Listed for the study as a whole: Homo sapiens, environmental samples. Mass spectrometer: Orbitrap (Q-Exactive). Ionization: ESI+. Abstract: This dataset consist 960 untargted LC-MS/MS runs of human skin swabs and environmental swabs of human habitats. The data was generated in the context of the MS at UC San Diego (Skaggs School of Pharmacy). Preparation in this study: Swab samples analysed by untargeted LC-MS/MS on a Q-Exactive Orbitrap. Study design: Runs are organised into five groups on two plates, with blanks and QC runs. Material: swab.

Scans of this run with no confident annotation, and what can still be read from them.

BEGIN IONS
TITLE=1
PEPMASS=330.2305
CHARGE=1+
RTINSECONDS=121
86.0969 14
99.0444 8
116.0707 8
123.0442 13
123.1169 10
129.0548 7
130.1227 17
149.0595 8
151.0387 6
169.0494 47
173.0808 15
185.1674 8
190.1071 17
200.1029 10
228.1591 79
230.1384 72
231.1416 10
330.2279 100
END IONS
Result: By mass alone: 130.1227 C7H16NO+, 123.0442 C7H7O2+, 86.0969 C5H12N+.

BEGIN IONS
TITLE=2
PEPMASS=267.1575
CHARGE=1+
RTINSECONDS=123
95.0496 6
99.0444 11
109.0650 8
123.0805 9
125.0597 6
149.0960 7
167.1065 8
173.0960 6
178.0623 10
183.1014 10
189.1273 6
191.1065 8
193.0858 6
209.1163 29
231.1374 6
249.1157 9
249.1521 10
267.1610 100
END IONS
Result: Precursor loses 2 H2O to 231.1374. By mass alone: 149.0960 C10H13O+, 109.0650 C7H9O+, 99.0444 C5H7O2+.

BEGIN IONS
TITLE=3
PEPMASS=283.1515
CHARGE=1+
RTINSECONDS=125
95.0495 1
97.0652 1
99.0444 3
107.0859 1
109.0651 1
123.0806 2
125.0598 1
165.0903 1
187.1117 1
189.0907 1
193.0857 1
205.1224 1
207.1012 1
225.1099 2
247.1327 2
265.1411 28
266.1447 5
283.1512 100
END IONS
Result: Peaks explained: 265.1411 C13H22NaO4+, 225.1099 C10H18NaO4+, 99.0444 C5H7O2+, 95.0495 C6H7O+. Likely formula C13H24O5 ([M+Na]+, ion C13H24NaO5+). Estimated probability 0.75.

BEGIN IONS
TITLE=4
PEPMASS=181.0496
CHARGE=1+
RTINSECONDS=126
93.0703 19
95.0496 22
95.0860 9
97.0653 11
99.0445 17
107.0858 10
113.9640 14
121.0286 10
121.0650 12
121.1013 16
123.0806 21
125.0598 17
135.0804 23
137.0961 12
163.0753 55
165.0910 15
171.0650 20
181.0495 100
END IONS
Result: Fragment formulas: 125.0598 C7H9O2+, 99.0445 C5H7O2+, 95.0496 C6H7O+, 93.0703 C7H9+. Composition C9H9O4+; not identified further.

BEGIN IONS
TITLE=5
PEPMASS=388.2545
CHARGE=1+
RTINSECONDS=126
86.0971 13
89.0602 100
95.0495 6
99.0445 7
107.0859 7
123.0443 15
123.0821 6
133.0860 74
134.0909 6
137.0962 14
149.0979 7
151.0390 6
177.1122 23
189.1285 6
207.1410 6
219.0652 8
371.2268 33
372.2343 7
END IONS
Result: Fragments: 371.2268 C16H35O9+, 133.0860 C6H13O3+, 89.0602 C4H9O2+. [M+NH4]+ of C16H34O9, probably Octaethylene glycol, OCCOCCOCCOCCOCCOCCOCCOCCO. Estimated probability 0.83.
Possible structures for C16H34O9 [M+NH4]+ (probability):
  Octaethylene glycol, OCCOCCOCCOCCOCCOCCOCCOCCO, p=0.83
  not listed, p=0.17

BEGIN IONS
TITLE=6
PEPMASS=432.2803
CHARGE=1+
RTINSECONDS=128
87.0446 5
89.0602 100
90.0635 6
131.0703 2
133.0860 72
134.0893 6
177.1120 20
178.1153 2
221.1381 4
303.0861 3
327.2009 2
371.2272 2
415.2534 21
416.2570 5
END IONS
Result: Fragments: 133.0860 C6H13O3+, 89.0602 C4H9O2+. [M+NH4]+ of C18H38O10, probably Nonaethylene glycol, OCCOCCOCCOCCOCCOCCOCCOCCOCCO. Estimated probability 0.88.
Possible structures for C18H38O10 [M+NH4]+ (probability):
  Nonaethylene glycol, OCCOCCOCCOCCOCCOCCOCCOCCOCCO, p=0.88
  not listed, p=0.12

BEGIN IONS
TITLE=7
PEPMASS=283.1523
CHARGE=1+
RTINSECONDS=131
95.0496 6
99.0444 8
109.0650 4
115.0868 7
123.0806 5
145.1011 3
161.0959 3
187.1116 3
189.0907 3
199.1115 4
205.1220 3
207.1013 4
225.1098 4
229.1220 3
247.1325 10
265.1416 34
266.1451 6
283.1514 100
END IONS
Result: Precursor loses H2O to 265.1416, 2 H2O to 247.1325, 3 H2O to 229.1220. By mass alone: 115.0868 C5H11N2O+, 109.0650 C7H9O+, 99.0444 C5H7O2+.

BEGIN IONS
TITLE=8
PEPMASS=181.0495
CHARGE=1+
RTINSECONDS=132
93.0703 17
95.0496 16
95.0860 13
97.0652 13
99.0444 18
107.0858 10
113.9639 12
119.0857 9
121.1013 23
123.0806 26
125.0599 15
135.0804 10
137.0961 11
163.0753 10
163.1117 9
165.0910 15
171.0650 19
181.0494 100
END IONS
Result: Fragments: 99.0444 C5H7O2+, 95.0496 C6H7O+, 93.0703 C7H9+. Composition C9H9O4+; not identified further.

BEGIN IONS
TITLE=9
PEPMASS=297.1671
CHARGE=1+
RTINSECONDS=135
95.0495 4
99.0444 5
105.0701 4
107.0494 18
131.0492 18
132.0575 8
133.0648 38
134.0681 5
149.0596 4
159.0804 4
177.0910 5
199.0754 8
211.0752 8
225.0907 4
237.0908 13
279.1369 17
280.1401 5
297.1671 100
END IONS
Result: By mass alone: 105.0701 C8H9+, 99.0444 C5H7O2+, 95.0495 C6H7O+.

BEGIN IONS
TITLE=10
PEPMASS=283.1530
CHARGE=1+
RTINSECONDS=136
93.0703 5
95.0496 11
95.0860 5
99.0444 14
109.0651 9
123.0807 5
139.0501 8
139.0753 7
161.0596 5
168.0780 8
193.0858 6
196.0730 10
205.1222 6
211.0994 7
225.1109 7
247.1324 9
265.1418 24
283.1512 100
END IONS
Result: Fragment formulas: 265.1418 C13H22NaO4+, 99.0444 C5H7O2+. Likely formula C13H24O5 ([M+Na]+, ion C13H24NaO5+). Estimated probability 0.81.

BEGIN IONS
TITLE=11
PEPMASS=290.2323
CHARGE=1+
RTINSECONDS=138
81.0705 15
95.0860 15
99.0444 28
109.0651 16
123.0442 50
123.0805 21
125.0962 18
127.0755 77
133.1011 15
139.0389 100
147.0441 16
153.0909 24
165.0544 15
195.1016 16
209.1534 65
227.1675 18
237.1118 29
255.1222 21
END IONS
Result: Likely formula C15H31NO4 ([M+H]+, ion C15H32NO4+). This scan alone may not settle the call. Estimated probability 0.72.

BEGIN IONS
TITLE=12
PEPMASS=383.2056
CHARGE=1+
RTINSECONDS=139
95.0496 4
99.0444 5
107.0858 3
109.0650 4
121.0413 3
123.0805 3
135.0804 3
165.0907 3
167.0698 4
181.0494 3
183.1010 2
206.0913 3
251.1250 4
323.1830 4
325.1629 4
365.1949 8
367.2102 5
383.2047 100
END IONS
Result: Best ion formula, uncertain: C18H32NaO7+. This scan alone may not settle the call. Estimated probability 0.63.

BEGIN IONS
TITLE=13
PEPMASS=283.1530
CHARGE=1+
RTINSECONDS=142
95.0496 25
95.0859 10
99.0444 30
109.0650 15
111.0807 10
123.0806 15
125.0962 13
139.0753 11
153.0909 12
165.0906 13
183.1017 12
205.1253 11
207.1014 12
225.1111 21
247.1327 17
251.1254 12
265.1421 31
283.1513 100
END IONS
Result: Precursor loses H2O to 265.1421, 2 H2O to 247.1327. By mass alone: 109.0650 C7H9O+, 99.0444 C5H7O2+, 95.0496 C6H7O+.

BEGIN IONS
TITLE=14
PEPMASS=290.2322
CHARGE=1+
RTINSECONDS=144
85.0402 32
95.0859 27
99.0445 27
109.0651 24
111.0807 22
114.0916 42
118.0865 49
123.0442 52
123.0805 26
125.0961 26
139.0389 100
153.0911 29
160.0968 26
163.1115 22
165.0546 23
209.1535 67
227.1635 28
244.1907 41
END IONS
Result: Peaks explained: 244.1907 C13H26NO3+, 209.1535 C13H21O2+, 123.0442 C7H7O2+. Best ion formula, uncertain: C15H32NO4+. Estimated probability 0.51.

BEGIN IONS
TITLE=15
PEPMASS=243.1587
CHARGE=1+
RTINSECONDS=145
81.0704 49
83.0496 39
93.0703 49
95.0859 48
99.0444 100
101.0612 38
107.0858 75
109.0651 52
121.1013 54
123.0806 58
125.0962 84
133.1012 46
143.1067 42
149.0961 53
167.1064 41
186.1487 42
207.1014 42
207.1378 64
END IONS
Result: Assigned ions: 207.1378 C13H19O2+, 107.0858 C8H11+, 99.0444 C5H7O2+. Likely formula C13H22O4 ([M+H]+, ion C13H23O4+). Estimated probability 0.88.

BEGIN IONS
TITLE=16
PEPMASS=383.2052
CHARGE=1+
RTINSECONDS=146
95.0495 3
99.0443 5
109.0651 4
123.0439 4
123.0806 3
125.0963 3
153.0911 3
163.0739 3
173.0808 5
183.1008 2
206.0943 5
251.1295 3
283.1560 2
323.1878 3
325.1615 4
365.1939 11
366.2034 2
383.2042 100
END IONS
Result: Best ion formula, uncertain: C18H32NaO7+. This scan alone may not settle the call. Estimated probability 0.66.

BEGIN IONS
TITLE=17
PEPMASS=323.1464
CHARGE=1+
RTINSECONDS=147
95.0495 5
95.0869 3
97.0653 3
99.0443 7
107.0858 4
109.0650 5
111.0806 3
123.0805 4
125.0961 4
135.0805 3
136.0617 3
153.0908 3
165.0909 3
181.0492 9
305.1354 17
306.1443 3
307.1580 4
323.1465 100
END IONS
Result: Main product ions: 305.1354 C15H22NaO5+, 181.0492 C9H9O4+. Likely formula C15H24O6 ([M+Na]+, ion C15H24NaO6+). Estimated probability 0.85.

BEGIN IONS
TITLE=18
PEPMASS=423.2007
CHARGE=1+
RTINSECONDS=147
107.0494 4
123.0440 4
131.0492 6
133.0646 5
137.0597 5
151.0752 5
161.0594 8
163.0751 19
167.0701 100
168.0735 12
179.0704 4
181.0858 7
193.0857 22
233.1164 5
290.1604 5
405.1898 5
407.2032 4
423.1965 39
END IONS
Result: [M+H]+ of C22H30O8; best candidate, uncertain: 5,5'-Dimethoxysecoisolariciresinol, COc1cc(CC(CO)C(CO)Cc2cc(OC)c(O)c(OC)c2)cc(OC)c1O. Estimated probability 0.54.
Possible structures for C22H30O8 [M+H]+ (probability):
  5,5'-Dimethoxysecoisolariciresinol, COc1cc(CC(CO)C(CO)Cc2cc(OC)c(O)c(OC)c2)cc(OC)c1O, p=0.54
  COc1cc(CC(O)C(O)CC(O)CCc2cc(OC)c(O)c(OC)c2)ccc1O, p=0.04
  not listed, p=0.42

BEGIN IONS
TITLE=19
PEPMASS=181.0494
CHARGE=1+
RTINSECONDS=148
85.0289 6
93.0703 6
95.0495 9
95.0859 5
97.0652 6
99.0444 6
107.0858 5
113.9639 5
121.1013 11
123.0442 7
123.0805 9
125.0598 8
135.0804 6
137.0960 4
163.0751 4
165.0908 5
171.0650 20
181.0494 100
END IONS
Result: Peaks explained: 125.0598 C7H9O2+, 123.0442 C7H7O2+, 99.0444 C5H7O2+, 95.0495 C6H7O+. Composition C9H9O4+; not identified further.

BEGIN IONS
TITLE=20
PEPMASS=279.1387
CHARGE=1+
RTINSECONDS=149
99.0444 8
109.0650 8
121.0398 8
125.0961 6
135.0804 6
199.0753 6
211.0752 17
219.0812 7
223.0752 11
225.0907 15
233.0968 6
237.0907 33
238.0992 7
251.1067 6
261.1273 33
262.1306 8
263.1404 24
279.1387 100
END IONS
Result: Main product ions: 261.1273 C19H17O+, 237.0907 C16H13O2+, 225.0907 C15H13O2+, 223.0752 C15H11O2+, 211.0752 C14H11O2+, 109.0650 C7H9O+. Likely formula C19H18O2 ([M+H]+, ion C19H19O2+). Estimated probability 0.87.
Possible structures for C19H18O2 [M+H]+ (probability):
  Oc1ccc2cc1-c1cc(ccc1O)CCC=CC=CC2, p=0.25
  not listed, p=0.75

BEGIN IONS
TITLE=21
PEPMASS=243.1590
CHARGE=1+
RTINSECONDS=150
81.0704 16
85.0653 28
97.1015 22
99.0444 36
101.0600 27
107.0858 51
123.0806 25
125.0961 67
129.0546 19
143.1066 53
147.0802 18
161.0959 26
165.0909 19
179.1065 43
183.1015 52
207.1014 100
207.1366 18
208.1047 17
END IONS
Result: Peaks explained: 183.1015 C10H15O3+, 179.1065 C11H15O2+, 143.1066 C8H15O2+, 107.0858 C8H11+. Likely formula C13H22O4 ([M+H]+, ion C13H23O4+). Estimated probability 0.90.

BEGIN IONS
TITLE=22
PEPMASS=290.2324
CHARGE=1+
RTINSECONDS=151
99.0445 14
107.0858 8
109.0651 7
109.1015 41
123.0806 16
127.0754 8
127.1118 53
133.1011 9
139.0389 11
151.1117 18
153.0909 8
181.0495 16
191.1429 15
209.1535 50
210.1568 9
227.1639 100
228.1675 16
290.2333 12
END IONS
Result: Main product ions: 227.1639 C13H23O3+, 209.1535 C13H21O2+, 127.1118 C8H15O+. Likely formula C15H28O4 ([M+NH4]+, ion C15H32NO4+). Estimated probability 0.86.

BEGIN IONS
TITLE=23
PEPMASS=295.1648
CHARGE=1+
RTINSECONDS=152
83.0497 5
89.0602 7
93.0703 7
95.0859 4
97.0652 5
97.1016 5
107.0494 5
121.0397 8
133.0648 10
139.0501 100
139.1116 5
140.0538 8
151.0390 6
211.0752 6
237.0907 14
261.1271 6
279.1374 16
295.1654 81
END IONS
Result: Best ion formula, uncertain: C15H23N2O4+. This scan alone may not settle the call. Estimated probability 0.73.

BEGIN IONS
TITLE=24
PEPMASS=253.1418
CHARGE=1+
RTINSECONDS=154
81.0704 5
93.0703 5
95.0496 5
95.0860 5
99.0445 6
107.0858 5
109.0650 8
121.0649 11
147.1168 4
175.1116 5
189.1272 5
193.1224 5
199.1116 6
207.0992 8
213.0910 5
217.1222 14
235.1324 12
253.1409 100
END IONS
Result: Best ion formula, uncertain: C12H22NaO4+. The call may need more than this one scan. Estimated probability 0.55.

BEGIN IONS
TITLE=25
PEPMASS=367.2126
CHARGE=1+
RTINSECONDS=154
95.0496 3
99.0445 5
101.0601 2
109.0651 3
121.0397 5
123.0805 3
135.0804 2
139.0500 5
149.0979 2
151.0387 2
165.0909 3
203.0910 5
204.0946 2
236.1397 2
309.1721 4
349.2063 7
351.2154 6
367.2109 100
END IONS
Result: Peaks explained: 203.0910 C9H15O5+, 165.0909 C10H13O2+, 151.0387 C8H7O3+, 109.0651 C7H9O+, 99.0445 C5H7O2+, 95.0496 C6H7O+. Best ion formula, uncertain: C20H31O6+. Estimated probability 0.74.
